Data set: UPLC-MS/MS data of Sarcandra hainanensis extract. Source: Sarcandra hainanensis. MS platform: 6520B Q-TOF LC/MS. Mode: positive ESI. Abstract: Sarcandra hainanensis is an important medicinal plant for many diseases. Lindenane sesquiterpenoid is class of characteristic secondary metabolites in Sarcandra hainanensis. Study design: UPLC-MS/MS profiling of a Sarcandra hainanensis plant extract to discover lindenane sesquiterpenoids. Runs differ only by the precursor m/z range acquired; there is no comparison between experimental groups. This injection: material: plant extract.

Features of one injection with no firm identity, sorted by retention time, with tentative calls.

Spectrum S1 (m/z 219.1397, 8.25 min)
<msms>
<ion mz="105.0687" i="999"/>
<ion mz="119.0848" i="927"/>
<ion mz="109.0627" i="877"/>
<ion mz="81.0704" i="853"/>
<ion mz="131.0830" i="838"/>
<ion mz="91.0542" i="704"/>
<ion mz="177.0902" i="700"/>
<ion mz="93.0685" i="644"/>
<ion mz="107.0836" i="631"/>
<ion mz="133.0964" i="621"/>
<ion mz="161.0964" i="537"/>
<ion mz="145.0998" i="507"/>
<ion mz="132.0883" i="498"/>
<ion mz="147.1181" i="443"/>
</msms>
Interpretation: Fragments with one fitting formula: 91.0542 C7H7+, 81.0704 C6H9+. Commonly read as 91.0542 (benzyl or tropylium), though other structures fit.

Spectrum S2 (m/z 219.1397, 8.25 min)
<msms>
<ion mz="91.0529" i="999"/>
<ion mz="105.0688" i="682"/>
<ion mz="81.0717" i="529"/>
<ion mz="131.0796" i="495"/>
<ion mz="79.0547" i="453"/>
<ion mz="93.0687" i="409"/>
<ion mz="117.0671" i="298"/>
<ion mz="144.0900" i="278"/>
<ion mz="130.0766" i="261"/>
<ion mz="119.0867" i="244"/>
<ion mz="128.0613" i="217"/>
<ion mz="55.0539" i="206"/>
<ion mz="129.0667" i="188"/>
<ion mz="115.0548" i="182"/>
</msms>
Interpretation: Fragments with one fitting formula: 79.0547 C6H7+, 55.0539 C4H7+.

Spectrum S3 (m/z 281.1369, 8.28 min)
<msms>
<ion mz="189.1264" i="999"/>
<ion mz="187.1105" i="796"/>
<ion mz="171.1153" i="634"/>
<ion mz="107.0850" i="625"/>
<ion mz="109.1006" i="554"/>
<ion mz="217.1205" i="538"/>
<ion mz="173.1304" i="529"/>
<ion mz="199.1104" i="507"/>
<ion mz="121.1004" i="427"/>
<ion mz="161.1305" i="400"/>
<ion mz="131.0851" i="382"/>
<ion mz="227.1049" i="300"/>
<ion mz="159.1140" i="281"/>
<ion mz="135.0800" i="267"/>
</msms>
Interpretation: Likely formula C15H20O5 ([M+H]+, ion C15H21O5+). (p = 0.71).
Fragment ions: 227.1049 = C15H15O2+ (loss of 3 H2O); 217.1205 = C14H17O2+ (loss of CH2O2 + H2O); 199.1104 = C14H15O+ (loss of CH6O4); 189.1264 = C13H17O+ (loss of C2H4O4); 187.1105 = C13H15O+ (loss of C2H6O4); 173.1304 = C13H17+ (loss of C2H4O5); 171.1153 = C13H15+ (loss of C2H6O5); 161.1305 = C12H17+ (loss of C3H4O5); 135.0800 = C9H11O+ (loss of C6H10O4); 109.1006 = C8H13+ (loss of C7H8O5); 107.0850 = C8H11+ (loss of C7H10O5)

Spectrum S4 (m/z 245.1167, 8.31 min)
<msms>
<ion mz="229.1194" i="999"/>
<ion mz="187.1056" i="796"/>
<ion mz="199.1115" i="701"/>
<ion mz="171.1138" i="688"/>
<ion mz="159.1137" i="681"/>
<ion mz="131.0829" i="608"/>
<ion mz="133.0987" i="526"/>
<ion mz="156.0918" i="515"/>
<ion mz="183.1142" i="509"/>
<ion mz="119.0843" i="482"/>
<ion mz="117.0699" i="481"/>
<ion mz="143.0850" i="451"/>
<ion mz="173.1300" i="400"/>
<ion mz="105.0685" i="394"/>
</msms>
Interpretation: Ion formula C15H17O3+; adduct and structure open. (p = 1.00).
Fragment ions: 199.1115 = C14H15O+ (loss of CH2O2); 183.1142 = C14H15+ (loss of CH2O3); 173.1300 = C13H17+ (loss of C2O3); 143.0850 = C11H11+ (loss of C4H6O3); 119.0843 = C9H11+ (loss of C6H6O3); 117.0699 = C9H9+ (loss of C6H8O3); 105.0685 = C8H9+ (loss of C7H8O3)

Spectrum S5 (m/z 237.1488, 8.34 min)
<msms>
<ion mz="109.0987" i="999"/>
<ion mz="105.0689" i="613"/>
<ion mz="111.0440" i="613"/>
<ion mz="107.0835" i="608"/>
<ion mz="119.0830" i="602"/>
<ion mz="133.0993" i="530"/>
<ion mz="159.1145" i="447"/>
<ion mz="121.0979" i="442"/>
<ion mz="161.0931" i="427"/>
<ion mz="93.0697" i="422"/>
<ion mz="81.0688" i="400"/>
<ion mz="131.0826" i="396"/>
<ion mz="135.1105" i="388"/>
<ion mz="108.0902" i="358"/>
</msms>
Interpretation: Ion formula probably C14H21O3+. Much of the strong signal is not assigned to this ion.

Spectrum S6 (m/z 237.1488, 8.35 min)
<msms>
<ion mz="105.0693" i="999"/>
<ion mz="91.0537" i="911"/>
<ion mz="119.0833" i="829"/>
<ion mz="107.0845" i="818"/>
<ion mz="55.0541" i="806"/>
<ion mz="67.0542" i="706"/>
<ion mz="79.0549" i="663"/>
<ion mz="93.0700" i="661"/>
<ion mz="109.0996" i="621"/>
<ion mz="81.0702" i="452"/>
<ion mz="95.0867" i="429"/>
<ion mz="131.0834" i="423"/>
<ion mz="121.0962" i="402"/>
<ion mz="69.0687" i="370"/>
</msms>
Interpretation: Ion formula C14H21O3+; adduct and structure open. This scan alone may not settle the call. (p = 0.92).
Fragment ions: 109.0996 = C8H13+ (loss of C6H8O3); 107.0845 = C8H11+ (loss of C6H10O3); 105.0693 = C8H9+ (loss of C6H12O3); 93.0700 = C7H9+ (loss of C7H12O3); 91.0537 = C7H7+ (loss of C7H14O3); 81.0702 = C6H9+ (loss of C8H12O3); 79.0549 = C6H7+ (loss of C8H14O3); 69.0687 = C5H9+ (loss of C9H12O3); 67.0542 = C5H7+ (loss of C9H14O3); 55.0541 = C4H7+ (loss of C10H14O3)

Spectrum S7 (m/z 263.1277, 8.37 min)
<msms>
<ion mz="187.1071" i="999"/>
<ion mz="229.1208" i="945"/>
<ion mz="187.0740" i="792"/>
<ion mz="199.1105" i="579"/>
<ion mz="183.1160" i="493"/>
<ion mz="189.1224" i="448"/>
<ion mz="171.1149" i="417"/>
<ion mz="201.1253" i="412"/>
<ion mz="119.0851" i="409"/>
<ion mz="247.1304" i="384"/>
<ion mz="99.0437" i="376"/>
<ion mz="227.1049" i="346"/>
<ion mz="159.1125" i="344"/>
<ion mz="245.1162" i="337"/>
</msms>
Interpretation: Ion formula C15H19O4+; adduct and structure open. (p = 1.00).
Fragment ions: 245.1162 = C15H17O3+ (loss of H2O); 227.1049 = C15H15O2+ (loss of 2 H2O); 201.1253 = C14H17O+ (loss of CH2O3); 199.1105 = C14H15O+ (loss of CH2O2 + H2O); 187.0740 = C12H11O2+ (loss of C3H8O2); 183.1160 = C14H15+ (loss of CH4O4); 171.1149 = C13H15+ (loss of C2H4O4); 119.0851 = C9H11+ (loss of C6H8O4); 99.0437 = C5H7O2+ (loss of C10H12O2)

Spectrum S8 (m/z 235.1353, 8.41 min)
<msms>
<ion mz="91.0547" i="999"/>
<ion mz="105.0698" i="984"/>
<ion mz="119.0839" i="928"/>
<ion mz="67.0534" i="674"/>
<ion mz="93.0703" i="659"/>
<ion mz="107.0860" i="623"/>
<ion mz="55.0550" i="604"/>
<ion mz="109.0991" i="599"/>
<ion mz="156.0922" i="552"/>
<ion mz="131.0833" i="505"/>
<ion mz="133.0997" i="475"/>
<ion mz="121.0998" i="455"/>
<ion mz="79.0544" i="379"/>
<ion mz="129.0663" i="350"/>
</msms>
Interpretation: Fragments with one fitting formula: 107.0860 C8H11+, 93.0703 C7H9+, 91.0547 C7H7+, 79.0544 C6H7+, 55.0550 C4H7+. Commonly read as 91.0547 (benzyl or tropylium), though other structures fit. Candidate ion formulas, none certain: C11H23O3S+ (score 0.41, explains 76%).

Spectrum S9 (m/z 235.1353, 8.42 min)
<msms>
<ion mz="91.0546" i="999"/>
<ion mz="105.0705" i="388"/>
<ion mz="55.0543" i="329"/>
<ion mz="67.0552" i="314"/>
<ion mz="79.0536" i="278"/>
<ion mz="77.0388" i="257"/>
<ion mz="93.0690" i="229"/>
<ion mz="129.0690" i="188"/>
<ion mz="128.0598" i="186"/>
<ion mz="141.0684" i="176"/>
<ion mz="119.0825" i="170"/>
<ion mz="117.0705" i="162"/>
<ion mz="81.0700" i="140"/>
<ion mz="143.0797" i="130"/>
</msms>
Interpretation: Fragments with one fitting formula: 91.0546 C7H7+, 77.0388 C6H5+, 67.0552 C5H7+, 55.0543 C4H7+. Commonly read as 91.0546 (benzyl or tropylium), though other structures fit. Candidate ion formulas, none certain: C11H23O3S+ (score 0.48, explains 68%).

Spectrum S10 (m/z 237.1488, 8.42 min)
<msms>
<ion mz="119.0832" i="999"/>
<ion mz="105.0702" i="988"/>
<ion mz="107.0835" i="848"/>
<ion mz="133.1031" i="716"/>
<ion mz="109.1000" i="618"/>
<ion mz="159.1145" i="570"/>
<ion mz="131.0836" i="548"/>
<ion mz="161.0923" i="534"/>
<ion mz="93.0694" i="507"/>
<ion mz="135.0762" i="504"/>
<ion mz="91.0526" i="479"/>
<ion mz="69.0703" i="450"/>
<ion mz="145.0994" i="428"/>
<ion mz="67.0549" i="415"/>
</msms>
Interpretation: Ion formula probably C14H21O3+. (p = 0.80).
Fragment ions: 159.1145 = C12H15+ (loss of C2H6O3); 109.1000 = C8H13+ (loss of C6H8O3); 107.0835 = C8H11+ (loss of C6H10O3); 105.0702 = C8H9+ (loss of C6H12O3); 93.0694 = C7H9+ (loss of C7H12O3); 91.0526 = C7H7+ (loss of C7H14O3); 69.0703 = C5H9+ (loss of C9H12O3); 67.0549 = C5H7+ (loss of C9H14O3)

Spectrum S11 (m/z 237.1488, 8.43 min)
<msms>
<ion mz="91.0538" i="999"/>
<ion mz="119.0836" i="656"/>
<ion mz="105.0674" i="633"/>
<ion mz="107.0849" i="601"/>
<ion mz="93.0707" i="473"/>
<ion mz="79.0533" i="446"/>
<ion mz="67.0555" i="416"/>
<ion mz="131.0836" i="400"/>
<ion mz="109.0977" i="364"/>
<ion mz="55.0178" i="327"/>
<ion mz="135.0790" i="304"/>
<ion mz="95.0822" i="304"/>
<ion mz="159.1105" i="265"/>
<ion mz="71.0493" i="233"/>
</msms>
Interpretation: Ion formula C14H21O3+; adduct and structure open. This scan alone may not settle the call. (p = 0.92).
Fragment ions: 135.0790 = C9H11O+ (loss of C5H10O2); 119.0836 = C9H11+ (loss of C5H10O3); 107.0849 = C8H11+ (loss of C6H10O3); 93.0707 = C7H9+ (loss of C7H12O3); 91.0538 = C7H7+ (loss of C7H14O3); 79.0533 = C6H7+ (loss of C8H14O3); 71.0493 = C4H7O+ (loss of C10H14O2); 55.0178 = C3H3O+ (loss of C11H18O2)

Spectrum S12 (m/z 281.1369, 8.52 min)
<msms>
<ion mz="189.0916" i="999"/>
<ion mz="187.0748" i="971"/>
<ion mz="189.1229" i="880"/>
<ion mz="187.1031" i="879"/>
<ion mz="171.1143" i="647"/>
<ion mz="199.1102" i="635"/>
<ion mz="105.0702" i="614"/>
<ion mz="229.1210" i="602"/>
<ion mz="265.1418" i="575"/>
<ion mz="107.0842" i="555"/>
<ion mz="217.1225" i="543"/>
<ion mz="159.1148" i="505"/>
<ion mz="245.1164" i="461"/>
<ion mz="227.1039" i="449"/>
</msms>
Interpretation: Likely formula C15H20O5 ([M+H]+, ion C15H21O5+). (p = 0.82).
Fragment ions: 245.1164 = C15H17O3+ (loss of 2 H2O); 227.1039 = C15H15O2+ (loss of 3 H2O); 217.1225 = C14H17O2+ (loss of CH2O2 + H2O); 199.1102 = C14H15O+ (loss of CH6O4); 189.0916 = C12H13O2+ (loss of C3H8O3); 187.0748 = C12H11O2+ (loss of C3H10O3); 171.1143 = C13H15+ (loss of C2H6O5); 159.1148 = C12H15+ (loss of C3H6O5); 107.0842 = C8H11+ (loss of C7H10O5); 105.0702 = C8H9+ (loss of C7H12O5)
Chance of each structure for C15H20O5 [M+H]+: Artemisitene, C=C1C(=O)OC2OC3(C)CCC4C(C)CCC1C24OO3 0.45; not listed 0.55

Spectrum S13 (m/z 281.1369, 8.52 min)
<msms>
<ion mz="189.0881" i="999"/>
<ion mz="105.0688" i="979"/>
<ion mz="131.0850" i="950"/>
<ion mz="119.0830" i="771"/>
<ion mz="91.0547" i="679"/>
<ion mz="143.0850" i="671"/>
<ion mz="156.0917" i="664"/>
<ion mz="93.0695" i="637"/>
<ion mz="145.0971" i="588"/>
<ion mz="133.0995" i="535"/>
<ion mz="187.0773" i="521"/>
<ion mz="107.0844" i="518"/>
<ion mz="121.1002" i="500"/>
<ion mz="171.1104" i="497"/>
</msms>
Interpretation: Likely formula C15H20O5 ([M+H]+, ion C15H21O5+). (p = 0.93).
Fragment ions: 143.0850 = C11H11+ (loss of C4H10O5); 107.0844 = C8H11+ (loss of C7H10O5); 105.0688 = C8H9+ (loss of C7H12O5); 93.0695 = C7H9+ (loss of C8H12O5); 91.0547 = C7H7+ (loss of C8H14O5)
Chance of each structure for C15H20O5 [M+H]+: CC1=C2CCC(C)C3CCC4(C)OOC23C(OC1=O)O4 0.14; not listed 0.86

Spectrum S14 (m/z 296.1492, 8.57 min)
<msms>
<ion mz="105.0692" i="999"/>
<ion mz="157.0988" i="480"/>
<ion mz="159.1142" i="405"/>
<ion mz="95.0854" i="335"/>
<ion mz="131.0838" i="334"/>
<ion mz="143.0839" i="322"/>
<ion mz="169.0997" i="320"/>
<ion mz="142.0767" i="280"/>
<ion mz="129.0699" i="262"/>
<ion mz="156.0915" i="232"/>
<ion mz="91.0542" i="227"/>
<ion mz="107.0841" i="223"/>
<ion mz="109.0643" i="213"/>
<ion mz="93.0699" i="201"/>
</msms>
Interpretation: Likely formula C15H18O5 ([M+NH4]+, ion C15H22NO5+). This scan alone may not settle the call. (p = 0.88).
Fragment ions: 169.0997 = C13H13+ (loss of C2H9NO5); 143.0839 = C11H11+ (loss of C4H11NO5); 109.0643 = C7H9O+ (loss of C8H13NO4); 107.0841 = C8H11+ (loss of C7H11NO5); 105.0692 = C8H9+ (loss of C7H13NO5); 95.0854 = C7H11+; 93.0699 = C7H9+; 91.0542 = C7H7+

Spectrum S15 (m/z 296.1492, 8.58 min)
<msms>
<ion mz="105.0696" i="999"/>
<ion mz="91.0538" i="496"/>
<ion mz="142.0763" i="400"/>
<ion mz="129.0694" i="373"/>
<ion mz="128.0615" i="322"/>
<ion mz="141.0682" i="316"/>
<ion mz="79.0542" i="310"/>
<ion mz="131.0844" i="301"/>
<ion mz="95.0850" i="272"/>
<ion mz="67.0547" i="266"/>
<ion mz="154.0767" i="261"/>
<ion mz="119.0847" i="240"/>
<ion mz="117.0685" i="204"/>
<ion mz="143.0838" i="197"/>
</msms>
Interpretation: Likely formula C15H18O5 ([M+NH4]+, ion C15H22NO5+). This scan alone may not settle the call. (p = 0.87).
Fragment ions: 143.0838 = C11H11+ (loss of C4H11NO5); 141.0682 = C11H9+ (loss of C4H13NO5); 119.0847 = C9H11+ (loss of C6H11NO5); 117.0685 = C9H9+ (loss of C6H13NO5); 105.0696 = C8H9+ (loss of C7H13NO5); 95.0850 = C7H11+; 91.0538 = C7H7+; 79.0542 = C6H7+; 67.0547 = C5H7+
